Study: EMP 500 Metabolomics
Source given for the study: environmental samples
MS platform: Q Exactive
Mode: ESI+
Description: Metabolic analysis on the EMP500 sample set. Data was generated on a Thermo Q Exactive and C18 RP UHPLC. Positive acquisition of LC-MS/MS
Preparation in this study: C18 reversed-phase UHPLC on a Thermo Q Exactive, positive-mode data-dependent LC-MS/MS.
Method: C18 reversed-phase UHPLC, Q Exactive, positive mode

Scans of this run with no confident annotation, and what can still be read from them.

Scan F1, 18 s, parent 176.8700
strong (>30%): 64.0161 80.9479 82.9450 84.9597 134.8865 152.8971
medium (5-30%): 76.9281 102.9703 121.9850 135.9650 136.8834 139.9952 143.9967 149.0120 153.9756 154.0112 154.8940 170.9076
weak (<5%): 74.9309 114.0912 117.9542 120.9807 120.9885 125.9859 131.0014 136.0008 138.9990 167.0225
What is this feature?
Likely inorganic or metal-containing ion. Confidence 0.80.

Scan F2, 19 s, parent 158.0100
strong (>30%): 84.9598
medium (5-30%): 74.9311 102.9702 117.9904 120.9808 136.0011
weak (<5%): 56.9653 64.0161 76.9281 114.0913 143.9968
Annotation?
Likely inorganic or metal-containing ion. Confidence 0.80.

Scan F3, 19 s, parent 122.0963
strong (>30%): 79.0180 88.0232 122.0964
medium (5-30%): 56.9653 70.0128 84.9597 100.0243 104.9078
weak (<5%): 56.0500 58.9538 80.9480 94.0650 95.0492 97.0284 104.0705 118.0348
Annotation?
Ion formula C8H12N+; adduct and structure open. This scan alone may not settle the call. Much of the strong signal is not assigned to this ion.

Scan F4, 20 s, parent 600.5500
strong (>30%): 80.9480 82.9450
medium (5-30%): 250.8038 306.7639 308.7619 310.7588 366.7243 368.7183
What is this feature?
Likely inorganic or metal-containing ion. Confidence 0.80.

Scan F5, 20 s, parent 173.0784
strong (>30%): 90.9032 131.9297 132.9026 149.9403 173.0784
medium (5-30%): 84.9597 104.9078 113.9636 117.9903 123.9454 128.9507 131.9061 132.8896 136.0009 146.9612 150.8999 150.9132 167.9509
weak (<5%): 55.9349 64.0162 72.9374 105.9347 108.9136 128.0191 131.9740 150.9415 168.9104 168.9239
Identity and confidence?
Tentative composition C6H14NaO4+. This scan alone may not settle the call. Much of the strong signal is not assigned to this ion.

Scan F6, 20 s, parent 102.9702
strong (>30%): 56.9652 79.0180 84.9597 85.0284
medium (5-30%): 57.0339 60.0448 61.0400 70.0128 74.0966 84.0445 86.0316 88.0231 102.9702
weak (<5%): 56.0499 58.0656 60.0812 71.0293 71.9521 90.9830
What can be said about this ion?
Neutral losses: H2O to 84.9597, CH2O2 to 56.9652.

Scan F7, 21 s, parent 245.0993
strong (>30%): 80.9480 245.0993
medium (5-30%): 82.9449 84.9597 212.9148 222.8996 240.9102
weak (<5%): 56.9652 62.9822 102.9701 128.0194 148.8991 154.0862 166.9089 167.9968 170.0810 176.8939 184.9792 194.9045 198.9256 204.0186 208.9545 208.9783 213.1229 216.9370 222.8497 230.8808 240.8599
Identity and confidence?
Likely inorganic or metal-containing ion. This scan alone may not settle the call. Confidence 0.78.

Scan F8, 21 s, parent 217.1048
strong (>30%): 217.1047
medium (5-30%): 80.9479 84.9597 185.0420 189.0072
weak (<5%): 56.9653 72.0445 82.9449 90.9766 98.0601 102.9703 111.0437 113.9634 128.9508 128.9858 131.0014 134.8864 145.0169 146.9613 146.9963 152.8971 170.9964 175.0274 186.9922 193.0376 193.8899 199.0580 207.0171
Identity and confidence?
Tentative composition C9H14N4NaO+. This scan alone may not settle the call.

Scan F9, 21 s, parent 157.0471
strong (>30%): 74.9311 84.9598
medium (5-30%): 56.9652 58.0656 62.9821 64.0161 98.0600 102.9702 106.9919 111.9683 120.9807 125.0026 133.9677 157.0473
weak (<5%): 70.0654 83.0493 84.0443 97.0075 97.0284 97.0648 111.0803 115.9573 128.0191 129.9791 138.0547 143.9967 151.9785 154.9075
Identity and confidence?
Tentative composition C5H10NaO4+. This ion alone may not settle the call. Much of the strong signal is not assigned to this ion.

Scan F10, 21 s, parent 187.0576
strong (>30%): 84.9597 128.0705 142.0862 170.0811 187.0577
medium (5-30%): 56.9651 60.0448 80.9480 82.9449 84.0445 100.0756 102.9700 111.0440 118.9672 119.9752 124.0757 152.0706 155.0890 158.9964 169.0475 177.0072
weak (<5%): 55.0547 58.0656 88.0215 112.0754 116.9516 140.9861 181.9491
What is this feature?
Ion formula C6H12NaO5+; adduct and structure open. This ion alone may not settle the call. Much of the strong signal is not assigned to this ion.

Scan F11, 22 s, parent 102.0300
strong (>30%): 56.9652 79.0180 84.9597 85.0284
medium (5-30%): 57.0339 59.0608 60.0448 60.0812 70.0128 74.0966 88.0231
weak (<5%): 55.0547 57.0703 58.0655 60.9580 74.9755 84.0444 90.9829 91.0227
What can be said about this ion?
Fragments with one fitting formula: 85.0284 C4H5O2+, 57.0339 C3H5O+.

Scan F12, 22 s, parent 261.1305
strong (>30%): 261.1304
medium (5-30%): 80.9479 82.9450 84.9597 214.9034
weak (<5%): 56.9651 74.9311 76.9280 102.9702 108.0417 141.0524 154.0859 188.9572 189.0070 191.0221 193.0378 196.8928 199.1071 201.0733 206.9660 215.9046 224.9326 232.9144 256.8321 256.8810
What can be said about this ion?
Ion formula C10H22NaO6+; adduct and structure open. This ion alone may not settle the call.

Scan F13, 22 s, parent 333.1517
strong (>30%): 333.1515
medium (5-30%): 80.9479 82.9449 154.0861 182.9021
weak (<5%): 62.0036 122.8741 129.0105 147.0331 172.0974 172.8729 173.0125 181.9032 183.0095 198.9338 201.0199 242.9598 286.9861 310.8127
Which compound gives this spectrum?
Ion formula C13H26NaO8+; adduct and structure open. This ion alone may not settle the call.

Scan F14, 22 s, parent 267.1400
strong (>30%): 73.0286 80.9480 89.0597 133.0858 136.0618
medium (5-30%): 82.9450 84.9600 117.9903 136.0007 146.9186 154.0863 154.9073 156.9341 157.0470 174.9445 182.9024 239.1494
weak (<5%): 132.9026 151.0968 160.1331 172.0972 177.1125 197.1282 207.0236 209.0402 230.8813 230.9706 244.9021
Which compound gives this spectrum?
Fragments with one fitting formula: 136.0618 C5H6N5+, 89.0597 C4H9O2+, 73.0286 C3H5O2+.

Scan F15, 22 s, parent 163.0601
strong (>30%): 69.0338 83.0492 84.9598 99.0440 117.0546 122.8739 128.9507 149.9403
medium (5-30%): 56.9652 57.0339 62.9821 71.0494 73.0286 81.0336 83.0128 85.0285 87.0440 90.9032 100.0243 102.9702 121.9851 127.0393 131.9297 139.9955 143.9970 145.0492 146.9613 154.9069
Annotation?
Ion formula C6H11O5+; adduct and structure open. Much of the strong signal is not assigned to this ion.

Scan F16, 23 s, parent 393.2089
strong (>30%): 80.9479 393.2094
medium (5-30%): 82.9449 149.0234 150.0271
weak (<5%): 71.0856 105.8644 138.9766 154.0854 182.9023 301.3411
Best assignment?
Tentative composition C16H34NaO9+. This ion alone may not settle the call.

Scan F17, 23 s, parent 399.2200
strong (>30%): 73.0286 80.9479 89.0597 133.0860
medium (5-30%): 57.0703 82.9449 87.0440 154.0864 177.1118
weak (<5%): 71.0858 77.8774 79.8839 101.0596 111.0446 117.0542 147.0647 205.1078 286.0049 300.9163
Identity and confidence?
Ion C17H35O10+, likely [M+H]+ of C17H34O10; structure open. Confidence 0.89.
Possible structures for C17H34O10 [M+H]+ (probability): O=COCCOCCOCCOCCOCCOCCOCCOCCO (in silico) (0.17) | O=C(O)CCOCCOCCOCCOCCOCCOCCOCCO (0.15) | something else (0.68)
Peaks: 57.0703 = C4H9+ | 71.0858 = C5H11+ | 73.0286 = C3H5O2+ | 87.0440 = C4H7O2+ | 89.0597 = C4H9O2+ | 177.1118 = C8H17O4+

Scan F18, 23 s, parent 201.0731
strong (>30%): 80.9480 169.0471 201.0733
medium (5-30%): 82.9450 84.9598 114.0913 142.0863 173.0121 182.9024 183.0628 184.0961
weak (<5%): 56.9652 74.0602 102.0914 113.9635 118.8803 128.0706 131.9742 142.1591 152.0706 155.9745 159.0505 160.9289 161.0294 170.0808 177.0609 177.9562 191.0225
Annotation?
Likely inorganic or metal-containing ion. This scan alone may not settle the call. Confidence 0.78.

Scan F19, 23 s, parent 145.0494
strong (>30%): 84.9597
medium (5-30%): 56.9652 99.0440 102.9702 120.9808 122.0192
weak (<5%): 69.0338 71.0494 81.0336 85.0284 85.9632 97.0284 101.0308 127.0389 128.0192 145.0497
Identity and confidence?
Tentative composition C6H9O4+. Much of the strong signal is not assigned to this ion.
